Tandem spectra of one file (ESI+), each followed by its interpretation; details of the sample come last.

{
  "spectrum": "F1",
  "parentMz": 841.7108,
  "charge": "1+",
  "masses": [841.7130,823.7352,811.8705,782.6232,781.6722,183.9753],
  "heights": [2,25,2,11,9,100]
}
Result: Best ion formula, uncertain: C49H98N2O6P+. This scan alone may not settle the call. tR 1436 s.

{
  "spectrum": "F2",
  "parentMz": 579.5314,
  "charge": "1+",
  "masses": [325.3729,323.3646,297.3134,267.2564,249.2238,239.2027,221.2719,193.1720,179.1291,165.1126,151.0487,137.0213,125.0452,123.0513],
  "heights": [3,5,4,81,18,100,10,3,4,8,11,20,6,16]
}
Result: The ion is C37H71O4+. This scan alone may not settle the call. tR 1440 s.

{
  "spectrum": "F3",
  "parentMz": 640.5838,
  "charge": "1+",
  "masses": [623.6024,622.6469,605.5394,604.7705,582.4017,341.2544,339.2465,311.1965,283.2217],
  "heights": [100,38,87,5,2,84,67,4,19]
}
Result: Best ion formula, uncertain: C39H78NO5+. Some main peaks are unassigned, so the spectrum may be mixed. tR 1446 s.

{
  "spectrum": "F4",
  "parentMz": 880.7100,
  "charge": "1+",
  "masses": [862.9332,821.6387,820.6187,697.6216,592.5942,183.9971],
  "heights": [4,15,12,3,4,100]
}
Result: Best ion formula, uncertain: C52H99NO7P+. This scan alone may not settle the call. Some main peaks are unassigned, so the spectrum may be mixed. tR 1448 s.

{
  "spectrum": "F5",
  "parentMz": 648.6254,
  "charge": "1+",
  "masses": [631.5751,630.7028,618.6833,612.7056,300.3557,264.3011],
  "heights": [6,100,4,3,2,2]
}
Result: The ion is C42H82NO3+. This scan alone may not settle the call. Some main peaks are unassigned, so the spectrum may be mixed. tR 1457 s.

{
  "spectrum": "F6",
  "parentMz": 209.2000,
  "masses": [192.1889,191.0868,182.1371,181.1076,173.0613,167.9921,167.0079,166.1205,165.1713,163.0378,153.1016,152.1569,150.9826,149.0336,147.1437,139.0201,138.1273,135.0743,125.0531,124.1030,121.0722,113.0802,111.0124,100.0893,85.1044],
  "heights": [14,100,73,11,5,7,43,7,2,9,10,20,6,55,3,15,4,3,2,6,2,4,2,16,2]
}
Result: No confident formula. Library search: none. tR 1466 s.

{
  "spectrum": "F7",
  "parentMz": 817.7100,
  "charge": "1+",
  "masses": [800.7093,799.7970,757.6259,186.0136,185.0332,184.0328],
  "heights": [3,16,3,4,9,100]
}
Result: The ion is C47H98N2O6P+. This scan alone may not settle the call. tR 1470 s.

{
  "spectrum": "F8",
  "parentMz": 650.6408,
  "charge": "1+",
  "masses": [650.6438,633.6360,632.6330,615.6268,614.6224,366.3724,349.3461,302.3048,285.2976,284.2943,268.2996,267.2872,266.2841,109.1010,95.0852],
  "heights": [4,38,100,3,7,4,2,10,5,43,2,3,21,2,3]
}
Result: A weak lead: Cer 42:1;O2, C42H83NO3, [M+H]+. Estimated probability 0.66. tR 1472 s.
Fragment ions: 650.6438 C42H84NO3+ (precursor) | 632.6330 C42H82NO2+ (H2O lost) | 614.6224 C42H80NO+ (2 H2O lost) | 302.3048 C18H40NO2+ | 284.2943 C18H38NO+ | 266.2841 C18H36N+

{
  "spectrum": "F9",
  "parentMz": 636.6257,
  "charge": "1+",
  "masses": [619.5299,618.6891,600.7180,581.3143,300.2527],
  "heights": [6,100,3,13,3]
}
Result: Best ion formula, uncertain: C41H82NO3+. Some main peaks are unassigned, so the spectrum may be mixed. tR 1485 s.

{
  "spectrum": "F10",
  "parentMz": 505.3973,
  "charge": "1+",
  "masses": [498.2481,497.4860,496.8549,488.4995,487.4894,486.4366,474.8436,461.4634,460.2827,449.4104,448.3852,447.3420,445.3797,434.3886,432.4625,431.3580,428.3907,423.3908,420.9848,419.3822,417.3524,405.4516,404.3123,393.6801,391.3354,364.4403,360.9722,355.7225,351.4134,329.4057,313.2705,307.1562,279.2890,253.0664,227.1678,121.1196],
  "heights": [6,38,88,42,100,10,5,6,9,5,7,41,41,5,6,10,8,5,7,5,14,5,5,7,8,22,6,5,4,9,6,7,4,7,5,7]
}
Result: Best ion formula, uncertain: C30H53N2O4+. This scan alone may not settle the call. Some main peaks are unassigned, so the spectrum may be mixed. tR 1488 s.

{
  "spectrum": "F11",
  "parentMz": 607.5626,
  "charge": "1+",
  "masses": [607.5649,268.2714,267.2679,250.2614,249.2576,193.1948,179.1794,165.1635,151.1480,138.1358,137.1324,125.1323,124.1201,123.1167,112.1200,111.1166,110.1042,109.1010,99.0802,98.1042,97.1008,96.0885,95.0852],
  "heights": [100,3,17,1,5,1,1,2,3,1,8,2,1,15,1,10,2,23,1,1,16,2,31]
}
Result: The ion is C39H75O4+. Likely class: Glycerolipids. Estimated probability 1.00. tR 1489 s.
Fragment ions: 607.5649 C39H75O4+ (precursor) | 267.2679 C18H35O+ | 249.2576 C18H33+ | 165.1635 C12H21+ | 151.1480 C11H19+ | 137.1324 C10H17+ | 125.1323 C9H17+ | 123.1167 C9H15+ | 111.1166 C8H15+ | 109.1010 C8H13+ | 97.1008 C7H13+ | 95.0852 C7H11+

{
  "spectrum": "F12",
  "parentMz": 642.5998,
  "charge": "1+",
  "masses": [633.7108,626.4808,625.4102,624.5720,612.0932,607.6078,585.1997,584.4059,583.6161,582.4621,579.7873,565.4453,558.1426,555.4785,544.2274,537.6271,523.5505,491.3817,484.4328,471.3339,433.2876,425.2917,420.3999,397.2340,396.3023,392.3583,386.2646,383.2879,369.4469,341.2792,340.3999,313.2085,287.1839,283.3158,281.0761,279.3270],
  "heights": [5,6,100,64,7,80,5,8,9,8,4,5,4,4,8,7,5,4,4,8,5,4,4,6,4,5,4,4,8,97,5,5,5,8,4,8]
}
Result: Best ion formula, uncertain: C39H80NO5+. tR 1494 s.

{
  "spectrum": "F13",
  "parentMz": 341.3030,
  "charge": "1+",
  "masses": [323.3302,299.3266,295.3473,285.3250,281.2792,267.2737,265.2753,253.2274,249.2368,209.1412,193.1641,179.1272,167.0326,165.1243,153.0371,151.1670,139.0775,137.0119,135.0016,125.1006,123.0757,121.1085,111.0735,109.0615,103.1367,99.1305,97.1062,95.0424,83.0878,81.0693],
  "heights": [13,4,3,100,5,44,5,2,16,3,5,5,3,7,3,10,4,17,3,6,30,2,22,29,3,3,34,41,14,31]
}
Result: Best ion formula, uncertain: C21H41O3+. Some main peaks are unassigned, so the spectrum may be mixed. tR 1494 s.

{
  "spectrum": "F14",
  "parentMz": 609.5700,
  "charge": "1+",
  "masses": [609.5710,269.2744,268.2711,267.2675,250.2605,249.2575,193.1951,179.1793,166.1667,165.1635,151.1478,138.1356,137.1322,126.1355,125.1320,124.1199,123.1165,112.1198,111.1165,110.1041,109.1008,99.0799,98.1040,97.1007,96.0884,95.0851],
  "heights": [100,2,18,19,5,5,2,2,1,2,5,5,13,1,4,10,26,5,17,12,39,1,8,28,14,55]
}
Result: Fragments with one fitting formula: 151.1478 C11H19+, 137.1322 C10H17+, 125.1320 C9H17+, 123.1165 C9H15+, 111.1165 C8H15+, 109.1008 C8H13+, 97.1007 C7H13+, 95.0851 C7H11+. No confident formula. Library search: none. tR 1494 s.

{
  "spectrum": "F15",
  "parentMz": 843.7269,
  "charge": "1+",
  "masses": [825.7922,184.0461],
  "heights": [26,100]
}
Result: Best ion formula, uncertain: C49H100N2O6P+. This scan alone may not settle the call. tR 1499 s.

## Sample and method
Organism or sample type: Homo sapiens
Mass spectrometer: LTQ Velos ETD
Study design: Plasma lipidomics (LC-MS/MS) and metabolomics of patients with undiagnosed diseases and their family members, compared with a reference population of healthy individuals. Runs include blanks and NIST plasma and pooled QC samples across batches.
Sample metadata: method: LC-MS/MS lipidomics, positive mode; clinical group: undiagnosed disease network participant (proband or relative); material: blood plasma
Title: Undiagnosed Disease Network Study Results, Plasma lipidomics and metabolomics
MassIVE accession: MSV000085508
